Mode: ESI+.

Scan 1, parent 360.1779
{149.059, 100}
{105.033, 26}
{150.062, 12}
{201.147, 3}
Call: The ion is C20H26NO5+. This scan alone may not settle the call. Eluted at 6.0 min.
Peak formulas, by exact mass: 105.033 C7H5O+ | 149.059 C9H9O2+

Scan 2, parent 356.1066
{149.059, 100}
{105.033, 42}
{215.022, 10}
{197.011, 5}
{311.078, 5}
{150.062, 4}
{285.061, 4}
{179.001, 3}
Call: Ranked ion formulas (unconfirmed): C15H19FN3O4S+ 0.46. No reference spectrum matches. Eluted at 6.1 min.

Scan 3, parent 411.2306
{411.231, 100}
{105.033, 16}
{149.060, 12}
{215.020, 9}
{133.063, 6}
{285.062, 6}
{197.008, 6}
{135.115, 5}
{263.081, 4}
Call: Tentative composition C20H36NaO7+. This ion alone may not settle the call. Eluted at 6.2 min.
Peak formulas, by exact mass: 133.063 C7H10NaO+ | 149.060 C9H9O2+ | 411.231 C20H36NaO7+ (precursor)

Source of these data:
Organism: Homo sapiens
Acquired on: maXis
Study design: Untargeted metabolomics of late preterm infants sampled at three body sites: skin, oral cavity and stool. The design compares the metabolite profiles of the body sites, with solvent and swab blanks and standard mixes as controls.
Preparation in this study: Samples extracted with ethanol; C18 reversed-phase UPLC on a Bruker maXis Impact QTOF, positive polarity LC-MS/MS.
Material: oral cavity swab
Clinical group: healthy late preterm infant
Method: C18 RP-UPLC maXis Impact positive mode
Tags: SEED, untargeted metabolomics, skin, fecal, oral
